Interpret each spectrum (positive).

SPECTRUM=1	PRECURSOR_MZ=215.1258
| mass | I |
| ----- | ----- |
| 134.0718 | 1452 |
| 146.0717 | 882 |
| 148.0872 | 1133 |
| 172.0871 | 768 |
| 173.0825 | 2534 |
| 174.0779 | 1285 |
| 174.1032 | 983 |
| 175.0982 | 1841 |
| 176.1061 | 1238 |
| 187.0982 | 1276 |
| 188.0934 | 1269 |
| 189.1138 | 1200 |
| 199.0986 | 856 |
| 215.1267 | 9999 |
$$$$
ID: Low-mass fragments fit 148.0872 C8H10N3+, 134.0718 C7H8N3+. Retention time: 10.3 min.

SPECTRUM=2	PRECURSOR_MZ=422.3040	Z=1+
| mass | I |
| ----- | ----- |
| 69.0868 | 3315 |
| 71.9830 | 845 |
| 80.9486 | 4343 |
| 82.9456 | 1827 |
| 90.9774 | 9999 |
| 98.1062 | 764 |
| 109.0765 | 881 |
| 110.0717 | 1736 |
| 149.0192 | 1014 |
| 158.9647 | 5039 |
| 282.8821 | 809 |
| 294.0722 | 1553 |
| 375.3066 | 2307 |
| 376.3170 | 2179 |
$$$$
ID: Low-mass fragments fit 110.0717 C5H8N3+, 109.0765 C6H9N2+. Commonly read as 110.0717 (histidine immonium), though other structures fit. Retention time: 10.4 min.

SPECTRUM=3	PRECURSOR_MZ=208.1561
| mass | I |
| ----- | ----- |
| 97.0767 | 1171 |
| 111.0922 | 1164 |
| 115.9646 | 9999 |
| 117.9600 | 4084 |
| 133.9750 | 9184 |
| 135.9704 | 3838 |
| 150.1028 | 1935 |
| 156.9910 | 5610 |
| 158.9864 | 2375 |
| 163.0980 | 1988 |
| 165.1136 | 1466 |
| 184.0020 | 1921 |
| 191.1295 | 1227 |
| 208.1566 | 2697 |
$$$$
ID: Best ion formula, uncertain: C10H18N5+. The call may need more than this one scan. Much of the strong signal is not assigned to this ion. Retention time: 10.4 min.

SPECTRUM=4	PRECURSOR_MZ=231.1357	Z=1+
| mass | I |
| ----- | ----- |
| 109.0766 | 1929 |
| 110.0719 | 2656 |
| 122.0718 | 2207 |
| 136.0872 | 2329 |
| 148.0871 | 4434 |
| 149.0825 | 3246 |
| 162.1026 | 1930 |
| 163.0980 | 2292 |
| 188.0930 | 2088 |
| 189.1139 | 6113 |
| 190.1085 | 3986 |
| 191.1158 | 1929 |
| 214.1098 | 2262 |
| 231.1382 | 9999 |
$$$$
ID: Precursor loses NH3 to 214.1098. Low-mass fragments fit 148.0871 C8H10N3+, 136.0872 C7H10N3+, 122.0718 C6H8N3+, 110.0719 C5H8N3+, 109.0766 C6H9N2+. Commonly read as 110.0719 (histidine immonium), though other structures fit. Retention time: 10.4 min.

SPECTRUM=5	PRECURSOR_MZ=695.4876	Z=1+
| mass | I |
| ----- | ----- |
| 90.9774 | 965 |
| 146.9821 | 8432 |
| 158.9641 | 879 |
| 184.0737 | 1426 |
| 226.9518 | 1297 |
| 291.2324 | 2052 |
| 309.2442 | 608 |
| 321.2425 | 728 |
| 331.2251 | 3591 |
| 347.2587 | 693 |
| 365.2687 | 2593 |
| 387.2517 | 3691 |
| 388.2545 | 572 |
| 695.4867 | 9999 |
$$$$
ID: Ion formula C41H68NaO7+; adduct and structure open. Estimated probability 0.98. Retention time: 10.5 min.
Peaks:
  m/z 695.4867 C41H68NaO7+ (precursor)
  m/z 387.2517 C22H36NaO4+
  m/z 365.2687 C20H38NaO4+
  m/z 331.2251 C19H32NaO3+
  m/z 321.2425 C18H34NaO3+
  m/z 309.2442 C19H33O3+
  m/z 291.2324 C19H31O2+
  m/z 184.0737 C9H12O4+•

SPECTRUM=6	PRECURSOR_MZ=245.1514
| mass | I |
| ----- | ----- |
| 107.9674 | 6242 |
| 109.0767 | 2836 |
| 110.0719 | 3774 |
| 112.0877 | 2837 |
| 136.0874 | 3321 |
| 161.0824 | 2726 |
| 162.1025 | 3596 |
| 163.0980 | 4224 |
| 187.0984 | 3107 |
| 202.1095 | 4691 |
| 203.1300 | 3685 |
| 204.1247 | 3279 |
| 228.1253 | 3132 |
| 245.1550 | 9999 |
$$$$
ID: Precursor loses NH3 to 228.1253. Low-mass fragments fit 136.0874 C7H10N3+, 112.0877 C5H10N3+, 110.0719 C5H8N3+, 109.0767 C6H9N2+. Commonly read as 110.0719 (histidine immonium), though other structures fit. Retention time: 10.5 min.

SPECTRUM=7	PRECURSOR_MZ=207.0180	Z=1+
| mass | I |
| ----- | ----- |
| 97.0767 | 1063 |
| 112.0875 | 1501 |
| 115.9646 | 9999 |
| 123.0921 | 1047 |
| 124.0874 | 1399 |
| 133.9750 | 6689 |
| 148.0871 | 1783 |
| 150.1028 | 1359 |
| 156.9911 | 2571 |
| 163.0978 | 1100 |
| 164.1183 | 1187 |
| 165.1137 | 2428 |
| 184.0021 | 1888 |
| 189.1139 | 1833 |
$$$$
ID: Not annotated. Retention time: 10.5 min.

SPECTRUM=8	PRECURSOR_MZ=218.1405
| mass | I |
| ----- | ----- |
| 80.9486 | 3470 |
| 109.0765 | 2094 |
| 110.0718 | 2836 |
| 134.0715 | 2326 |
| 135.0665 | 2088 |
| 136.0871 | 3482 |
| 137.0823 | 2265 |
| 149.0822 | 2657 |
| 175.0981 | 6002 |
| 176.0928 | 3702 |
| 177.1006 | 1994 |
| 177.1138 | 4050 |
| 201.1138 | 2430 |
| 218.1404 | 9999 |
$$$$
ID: Best ion formula, uncertain: C11H16N5+. The call may need more than this one scan. Estimated probability 0.67. Retention time: 10.5 min.
Peaks:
  m/z 218.1404 C11H16N5+ (precursor)
  m/z 201.1138 C11H13N4+ loss of NH3
  m/z 175.0981 C9H11N4+ loss of C2H5N
  m/z 149.0822 C7H9N4+ loss of C4H7N
  m/z 137.0823 C6H9N4+ loss of C5H7N
  m/z 136.0871 C7H10N3+ loss of C4H6N2
  m/z 135.0665 C6H7N4+ loss of C5H9N
  m/z 134.0715 C7H8N3+ loss of C4H8N2
  m/z 110.0718 C5H8N3+ loss of C6H8N2
  m/z 109.0765 C6H9N2+ loss of C5H7N3

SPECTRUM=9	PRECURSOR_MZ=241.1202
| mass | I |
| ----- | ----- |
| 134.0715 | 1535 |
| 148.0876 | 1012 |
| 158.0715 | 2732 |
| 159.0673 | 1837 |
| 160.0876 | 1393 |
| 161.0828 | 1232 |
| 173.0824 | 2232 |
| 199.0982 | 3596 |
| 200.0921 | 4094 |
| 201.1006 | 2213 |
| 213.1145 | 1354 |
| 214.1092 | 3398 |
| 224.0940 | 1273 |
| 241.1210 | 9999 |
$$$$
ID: Precursor loses NH3 to 224.0940, HCN to 214.1092. Low-mass fragments fit 161.0828 C8H9N4+, 160.0876 C9H10N3+, 159.0673 C8H7N4+, 158.0715 C9H8N3+, 148.0876 C8H10N3+, 134.0715 C7H8N3+. Retention time: 10.5 min.

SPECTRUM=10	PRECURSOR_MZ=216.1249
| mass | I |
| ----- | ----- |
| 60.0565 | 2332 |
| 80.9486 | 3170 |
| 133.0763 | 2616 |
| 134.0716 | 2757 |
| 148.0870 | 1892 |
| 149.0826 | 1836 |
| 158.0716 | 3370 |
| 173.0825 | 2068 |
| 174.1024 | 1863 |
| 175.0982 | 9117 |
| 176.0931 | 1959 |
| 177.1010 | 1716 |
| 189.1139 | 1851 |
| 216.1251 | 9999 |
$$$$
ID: Best ion formula, uncertain: C11H14N5+. A better scan would help confirm this. Estimated probability 0.77. Retention time: 10.5 min.
Peaks:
  m/z 216.1251 C11H14N5+ (precursor)
  m/z 189.1139 C10H13N4+ loss of HCN
  m/z 176.0931 C8H10N5+ loss of C3H4
  m/z 175.0982 C9H11N4+ loss of C2H3N
  m/z 173.0825 C9H9N4+ loss of C2H5N
  m/z 158.0716 C9H8N3+ loss of C2H6N2
  m/z 149.0826 C7H9N4+ loss of C4H5N
  m/z 148.0870 C8H10N3+ loss of C3H4N2
  m/z 134.0716 C7H8N3+ loss of C4H6N2
  m/z 133.0763 C8H9N2+ loss of C3H5N3

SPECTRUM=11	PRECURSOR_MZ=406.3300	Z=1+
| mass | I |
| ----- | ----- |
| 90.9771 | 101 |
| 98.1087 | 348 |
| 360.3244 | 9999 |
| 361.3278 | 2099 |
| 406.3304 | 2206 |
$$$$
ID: Best ion formula, uncertain: C23H45NNaO3+. A better scan would help confirm this. Estimated probability 0.90. Retention time: 10.5 min.
Chance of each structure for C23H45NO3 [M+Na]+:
  0.21 Serinolamide A, CCCCCCCCCCCCCC=CCCC(=O)N(C)C(CO)COC
  0.04 11-(dodecanoylamino)undecanoic acid, CCCCCCCCCCCC(=O)NCCCCCCCCCCC(=O)O
  0.75 something else
Peaks:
  m/z 406.3304 C23H45NNaO3+ (precursor)
  m/z 360.3244 C22H43NNaO+ loss of CH2O2

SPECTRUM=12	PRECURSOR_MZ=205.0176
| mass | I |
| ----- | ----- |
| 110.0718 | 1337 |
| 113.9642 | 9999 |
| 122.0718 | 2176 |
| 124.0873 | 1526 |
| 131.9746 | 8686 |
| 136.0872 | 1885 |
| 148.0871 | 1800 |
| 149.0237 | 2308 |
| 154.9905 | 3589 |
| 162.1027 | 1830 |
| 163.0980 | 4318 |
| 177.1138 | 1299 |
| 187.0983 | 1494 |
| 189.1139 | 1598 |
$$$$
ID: No confident match or formula. Retention time: 10.6 min.

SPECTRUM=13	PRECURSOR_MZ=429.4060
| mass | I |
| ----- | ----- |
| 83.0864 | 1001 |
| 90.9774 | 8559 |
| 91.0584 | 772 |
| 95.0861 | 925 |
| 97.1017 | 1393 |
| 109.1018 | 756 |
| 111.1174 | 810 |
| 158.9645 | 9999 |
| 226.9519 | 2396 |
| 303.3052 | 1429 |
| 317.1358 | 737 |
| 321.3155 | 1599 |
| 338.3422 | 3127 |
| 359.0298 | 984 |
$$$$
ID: Low-mass fragments fit 111.1174 C8H15+, 109.1018 C8H13+, 97.1017 C7H13+, 95.0861 C7H11+, 83.0864 C6H11+. Retention time: 10.6 min.

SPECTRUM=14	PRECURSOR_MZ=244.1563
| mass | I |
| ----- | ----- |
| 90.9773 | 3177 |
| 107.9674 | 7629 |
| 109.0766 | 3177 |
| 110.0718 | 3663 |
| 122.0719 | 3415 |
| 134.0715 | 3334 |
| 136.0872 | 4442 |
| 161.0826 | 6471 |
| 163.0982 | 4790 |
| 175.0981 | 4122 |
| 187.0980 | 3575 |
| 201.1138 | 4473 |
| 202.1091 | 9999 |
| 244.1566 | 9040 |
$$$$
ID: Precursor loses C3H6 to 202.1091. Low-mass fragments fit 136.0872 C7H10N3+, 134.0715 C7H8N3+, 122.0719 C6H8N3+, 110.0718 C5H8N3+, 109.0766 C6H9N2+. Commonly read as 110.0718 (histidine immonium), though other structures fit. Retention time: 10.6 min.

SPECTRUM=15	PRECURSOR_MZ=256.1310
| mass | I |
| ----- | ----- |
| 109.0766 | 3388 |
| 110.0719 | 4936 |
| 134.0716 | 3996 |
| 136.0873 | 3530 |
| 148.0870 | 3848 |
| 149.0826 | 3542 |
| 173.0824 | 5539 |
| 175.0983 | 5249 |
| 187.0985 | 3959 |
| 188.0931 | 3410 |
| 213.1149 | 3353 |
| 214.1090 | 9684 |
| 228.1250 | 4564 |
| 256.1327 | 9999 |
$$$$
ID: Low-mass fragments fit 149.0826 C7H9N4+, 148.0870 C8H10N3+, 136.0873 C7H10N3+, 134.0716 C7H8N3+, 110.0719 C5H8N3+, 109.0766 C6H9N2+. Commonly read as 110.0719 (histidine immonium), though other structures fit. Retention time: 10.6 min.

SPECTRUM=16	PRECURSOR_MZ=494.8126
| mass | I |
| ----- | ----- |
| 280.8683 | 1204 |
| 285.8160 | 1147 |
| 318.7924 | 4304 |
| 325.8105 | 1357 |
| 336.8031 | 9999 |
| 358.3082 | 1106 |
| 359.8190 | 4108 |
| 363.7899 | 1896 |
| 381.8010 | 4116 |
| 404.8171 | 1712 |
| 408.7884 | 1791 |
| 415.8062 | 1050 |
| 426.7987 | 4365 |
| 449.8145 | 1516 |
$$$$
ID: Reads as inorganic or metal-containing ion. Estimated probability 0.80. Retention time: 10.6 min.

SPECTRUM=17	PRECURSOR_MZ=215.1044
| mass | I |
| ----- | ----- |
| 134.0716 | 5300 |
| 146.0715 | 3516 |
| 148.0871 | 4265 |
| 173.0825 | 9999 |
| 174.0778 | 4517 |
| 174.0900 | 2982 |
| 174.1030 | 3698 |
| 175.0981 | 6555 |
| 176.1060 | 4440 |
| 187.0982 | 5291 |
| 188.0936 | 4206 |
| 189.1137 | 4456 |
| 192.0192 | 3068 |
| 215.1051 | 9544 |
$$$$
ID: Best ion formula, uncertain: C10H11N6+. The call may need more than this one scan. Estimated probability 0.84. Retention time: 10.6 min.
Peaks:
  m/z 215.1051 C10H11N6+ (precursor)
  m/z 188.0936 C9H10N5+ loss of HCN
  m/z 175.0981 C9H11N4+ loss of CN2
  m/z 174.0900 C9H10N4+•
  m/z 174.0778 C8H8N5+ loss of C2H3N
  m/z 173.0825 C9H9N4+ loss of CH2N2
  m/z 148.0871 C8H10N3+ loss of C2HN3
  m/z 146.0715 C8H8N3+ loss of C2H3N3
  m/z 134.0716 C7H8N3+ loss of C3H3N3

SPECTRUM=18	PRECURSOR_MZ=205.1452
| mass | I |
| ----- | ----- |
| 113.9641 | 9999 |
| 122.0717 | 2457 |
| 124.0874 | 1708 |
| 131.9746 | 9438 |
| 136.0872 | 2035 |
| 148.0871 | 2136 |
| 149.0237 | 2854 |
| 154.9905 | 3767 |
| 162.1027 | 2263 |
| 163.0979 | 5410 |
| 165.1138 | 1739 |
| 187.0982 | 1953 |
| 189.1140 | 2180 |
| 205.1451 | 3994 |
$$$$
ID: Precursor loses C3H6 to 163.0979. Low-mass fragments fit 148.0871 C8H10N3+, 136.0872 C7H10N3+, 124.0874 C6H10N3+, 122.0717 C6H8N3+. Retention time: 10.6 min.

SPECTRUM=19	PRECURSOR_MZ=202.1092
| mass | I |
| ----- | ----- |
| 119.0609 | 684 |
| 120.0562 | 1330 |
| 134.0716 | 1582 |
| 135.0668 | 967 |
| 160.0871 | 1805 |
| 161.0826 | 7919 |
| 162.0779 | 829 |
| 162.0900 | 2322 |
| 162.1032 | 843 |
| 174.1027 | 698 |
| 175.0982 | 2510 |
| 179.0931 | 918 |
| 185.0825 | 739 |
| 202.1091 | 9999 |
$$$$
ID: Ion formula C10H12N5+; adduct and structure open. A better scan would help confirm this. Estimated probability 0.97. Retention time: 10.6 min.
Peaks:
  m/z 202.1091 C10H12N5+ (precursor)
  m/z 185.0825 C10H9N4+ loss of NH3
  m/z 175.0982 C9H11N4+ loss of HCN
  m/z 162.1032 C9H12N3+ loss of CN2
  m/z 162.0900 C8H10N4+•
  m/z 162.0779 C7H8N5+ loss of C3H4
  m/z 161.0826 C8H9N4+ loss of C2H3N
  m/z 160.0871 C9H10N3+ loss of CH2N2
  m/z 135.0668 C6H7N4+ loss of C4H5N
  m/z 134.0716 C7H8N3+ loss of C3H4N2
  m/z 120.0562 C6H6N3+ loss of C4H6N2
  m/z 119.0609 C7H7N2+ loss of C3H5N3

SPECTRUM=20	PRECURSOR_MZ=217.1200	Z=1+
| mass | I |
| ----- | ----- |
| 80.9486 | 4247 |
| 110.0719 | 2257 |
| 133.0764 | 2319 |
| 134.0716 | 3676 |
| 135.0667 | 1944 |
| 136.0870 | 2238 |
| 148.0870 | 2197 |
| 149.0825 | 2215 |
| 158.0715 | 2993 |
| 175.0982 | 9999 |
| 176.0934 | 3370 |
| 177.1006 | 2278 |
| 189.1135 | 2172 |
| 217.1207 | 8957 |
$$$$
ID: Best ion formula, uncertain: C10H13N6+. A better scan would help confirm this. Estimated probability 0.88. Retention time: 10.6 min.
Peaks:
  m/z 217.1207 C10H13N6+ (precursor)
  m/z 176.0934 C8H10N5+ loss of C2H3N
  m/z 175.0982 C9H11N4+ loss of CH2N2
  m/z 158.0715 C9H8N3+ loss of CH5N3
  m/z 149.0825 C7H9N4+ loss of C3H4N2
  m/z 148.0870 C8H10N3+ loss of C2H3N3
  m/z 136.0870 C7H10N3+ loss of C3H3N3
  m/z 135.0667 C6H7N4+ loss of C4H6N2
  m/z 134.0716 C7H8N3+ loss of C3H5N3
  m/z 133.0764 C8H9N2+ loss of C2H4N4
  m/z 110.0719 C5H8N3+ loss of C5H5N3

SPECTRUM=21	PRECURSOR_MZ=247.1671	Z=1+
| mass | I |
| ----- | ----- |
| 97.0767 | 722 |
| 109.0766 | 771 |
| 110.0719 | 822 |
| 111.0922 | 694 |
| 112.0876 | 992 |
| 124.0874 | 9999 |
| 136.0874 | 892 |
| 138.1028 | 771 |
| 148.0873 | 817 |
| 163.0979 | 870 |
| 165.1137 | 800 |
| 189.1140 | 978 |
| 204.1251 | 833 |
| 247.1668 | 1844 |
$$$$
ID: Best ion formula, uncertain: C12H19N6+. Estimated probability 0.83. Retention time: 10.6 min.
Peaks:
  m/z 247.1668 C12H19N6+ (precursor)
  m/z 204.1251 C10H14N5+ loss of C2H5N
  m/z 189.1140 C10H13N4+ loss of C2H6N2
  m/z 165.1137 C8H13N4+ loss of C4H6N2
  m/z 163.0979 C8H11N4+ loss of C4H8N2
  m/z 148.0873 C8H10N3+ loss of C4H9N3
  m/z 138.1028 C7H12N3+ loss of C5H7N3
  m/z 136.0874 C7H10N3+ loss of C5H9N3
  m/z 124.0874 C6H10N3+ loss of C6H9N3
  m/z 112.0876 C5H10N3+ loss of C7H9N3
  m/z 111.0922 C6H11N2+ loss of C6H8N4
  m/z 110.0719 C5H8N3+ loss of C7H11N3
  m/z 109.0766 C6H9N2+ loss of C6H10N4
  m/z 97.0767 C5H9N2+ loss of C7H10N4

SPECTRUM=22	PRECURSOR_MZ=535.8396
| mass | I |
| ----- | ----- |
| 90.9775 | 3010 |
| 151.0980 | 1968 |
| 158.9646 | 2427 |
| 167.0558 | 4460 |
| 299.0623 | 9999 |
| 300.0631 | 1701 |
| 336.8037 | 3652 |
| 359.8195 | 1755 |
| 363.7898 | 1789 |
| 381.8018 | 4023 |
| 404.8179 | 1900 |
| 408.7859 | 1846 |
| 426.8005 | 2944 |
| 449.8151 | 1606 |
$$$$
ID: Reads as inorganic or metal-containing ion. Estimated probability 0.80. Retention time: 10.6 min.

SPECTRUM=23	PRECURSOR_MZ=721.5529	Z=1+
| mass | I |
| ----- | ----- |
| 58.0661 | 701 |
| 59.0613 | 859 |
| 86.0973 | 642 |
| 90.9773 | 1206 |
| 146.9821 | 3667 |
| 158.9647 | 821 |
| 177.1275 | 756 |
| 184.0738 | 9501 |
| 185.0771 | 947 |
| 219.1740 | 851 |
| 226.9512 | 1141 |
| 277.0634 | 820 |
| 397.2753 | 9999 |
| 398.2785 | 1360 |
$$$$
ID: Low-mass fragments fit 86.0973 C5H12N+, 59.0613 C2H7N2+. Retention time: 10.6 min.

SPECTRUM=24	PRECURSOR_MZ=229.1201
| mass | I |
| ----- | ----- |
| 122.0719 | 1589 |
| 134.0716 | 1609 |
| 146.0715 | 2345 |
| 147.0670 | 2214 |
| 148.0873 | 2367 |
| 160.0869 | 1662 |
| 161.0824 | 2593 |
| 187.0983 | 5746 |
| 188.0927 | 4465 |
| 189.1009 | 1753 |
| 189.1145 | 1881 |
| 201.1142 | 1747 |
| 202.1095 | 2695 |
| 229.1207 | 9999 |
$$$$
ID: Best ion formula, uncertain: C11H13N6+. The call may need more than this one scan. Estimated probability 0.74. Retention time: 10.7 min.
Peaks:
  m/z 229.1207 C11H13N6+ (precursor)
  m/z 202.1095 C10H12N5+ loss of HCN
  m/z 189.1145 C10H13N4+ loss of CN2
  m/z 189.1009 C9H11N5+•
  m/z 187.0983 C10H11N4+ loss of CH2N2
  m/z 161.0824 C8H9N4+ loss of C3H4N2
  m/z 160.0869 C9H10N3+ loss of C2H3N3
  m/z 148.0873 C8H10N3+ loss of C3H3N3
  m/z 147.0670 C7H7N4+ loss of C4H6N2
  m/z 146.0715 C8H8N3+ loss of C3H5N3
  m/z 134.0716 C7H8N3+ loss of C4H5N3
  m/z 122.0719 C6H8N3+ loss of C5H5N3

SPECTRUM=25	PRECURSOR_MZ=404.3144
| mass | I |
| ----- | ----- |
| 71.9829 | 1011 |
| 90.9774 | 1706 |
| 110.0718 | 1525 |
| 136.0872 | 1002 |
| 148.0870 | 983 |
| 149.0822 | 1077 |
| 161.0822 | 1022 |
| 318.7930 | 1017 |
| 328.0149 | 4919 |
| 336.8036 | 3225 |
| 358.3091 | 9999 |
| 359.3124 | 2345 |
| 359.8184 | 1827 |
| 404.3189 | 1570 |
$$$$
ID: Precursor loses CH2O2 to 358.3091. Low-mass fragments fit 148.0870 C8H10N3+, 136.0872 C7H10N3+, 110.0718 C5H8N3+. Commonly read as 110.0718 (histidine immonium), though other structures fit. Retention time: 10.7 min.

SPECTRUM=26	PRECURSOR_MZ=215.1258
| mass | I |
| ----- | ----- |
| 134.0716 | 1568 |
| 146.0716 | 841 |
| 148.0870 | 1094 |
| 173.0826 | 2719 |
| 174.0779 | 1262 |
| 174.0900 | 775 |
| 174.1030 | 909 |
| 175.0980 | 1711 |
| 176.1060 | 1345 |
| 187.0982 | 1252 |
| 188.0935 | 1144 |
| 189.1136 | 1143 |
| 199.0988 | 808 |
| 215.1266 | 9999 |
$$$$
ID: Low-mass fragments fit 148.0870 C8H10N3+, 134.0716 C7H8N3+. Retention time: 10.7 min.

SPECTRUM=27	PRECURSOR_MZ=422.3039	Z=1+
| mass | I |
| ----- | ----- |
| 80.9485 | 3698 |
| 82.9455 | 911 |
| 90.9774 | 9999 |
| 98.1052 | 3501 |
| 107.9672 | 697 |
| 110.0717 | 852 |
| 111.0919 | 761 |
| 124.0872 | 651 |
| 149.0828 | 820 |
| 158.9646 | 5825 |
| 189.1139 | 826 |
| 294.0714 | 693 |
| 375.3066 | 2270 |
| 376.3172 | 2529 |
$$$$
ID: Ion formula C23H45KNO3+; adduct and structure open. This ion alone may not settle the call. Much of the strong signal is not assigned to this ion. Retention time: 10.7 min.

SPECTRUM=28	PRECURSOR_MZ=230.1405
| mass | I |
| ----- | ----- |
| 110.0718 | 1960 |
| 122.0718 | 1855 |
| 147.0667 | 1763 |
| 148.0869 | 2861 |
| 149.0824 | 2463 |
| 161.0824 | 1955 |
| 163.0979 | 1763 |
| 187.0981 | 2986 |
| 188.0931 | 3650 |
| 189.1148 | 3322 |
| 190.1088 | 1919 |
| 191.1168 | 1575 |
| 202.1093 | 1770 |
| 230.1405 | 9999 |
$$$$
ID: Best ion formula, uncertain: C12H16N5+. This ion alone may not settle the call. Estimated probability 0.75. Retention time: 10.7 min.
Peaks:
  m/z 230.1405 C12H16N5+ (precursor)
  m/z 202.1093 C10H12N5+ loss of C2H4
  m/z 191.1168 C9H13N5+•
  m/z 190.1088 C9H12N5+ loss of C3H4
  m/z 189.1148 C10H13N4+ loss of C2H3N
  m/z 188.0931 C9H10N5+ loss of C3H6
  m/z 187.0981 C10H11N4+ loss of C2H5N
  m/z 163.0979 C8H11N4+ loss of C4H5N
  m/z 161.0824 C8H9N4+ loss of C4H7N
  m/z 149.0824 C7H9N4+ loss of C5H7N
  m/z 148.0869 C8H10N3+ loss of C4H6N2
  m/z 147.0667 C7H7N4+ loss of C5H9N
  m/z 122.0718 C6H8N3+ loss of C6H8N2
  m/z 110.0718 C5H8N3+ loss of C7H8N2

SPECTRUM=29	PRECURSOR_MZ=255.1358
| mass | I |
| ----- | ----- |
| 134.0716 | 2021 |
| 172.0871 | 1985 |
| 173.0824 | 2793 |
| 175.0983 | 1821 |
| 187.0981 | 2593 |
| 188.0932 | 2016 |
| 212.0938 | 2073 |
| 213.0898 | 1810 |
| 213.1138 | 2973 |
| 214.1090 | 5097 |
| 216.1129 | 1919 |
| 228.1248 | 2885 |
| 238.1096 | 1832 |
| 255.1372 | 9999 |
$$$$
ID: Formula candidates: C13H15N6+ 0.77. If right, neutral C13H14N6, [M+H]+. If C13H15N6+: fragments: 238.1096 C13H12N5+, 228.1248 C12H14N5+, 214.1090 C11H12N5+, 213.1138 C12H13N4+, 213.0898 C10H9N6+, 212.0938 C11H10N5+, 188.0932 C9H10N5+, 187.0981 C10H11N4+, 175.0983 C9H11N4+, 173.0824 C9H9N4+, 172.0871 C10H10N3+, 134.0716 C7H8N3+. Precursor loses NH3 to 238.1096, HCN to 228.1248, C3H6 to 213.0898. Retention time: 10.7 min.

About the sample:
Species: Mus musculus
MS platform: Q Exactive Plus
Material: cells
Treatment: acetamiprid
Strain: Neuro-2a
Dataset: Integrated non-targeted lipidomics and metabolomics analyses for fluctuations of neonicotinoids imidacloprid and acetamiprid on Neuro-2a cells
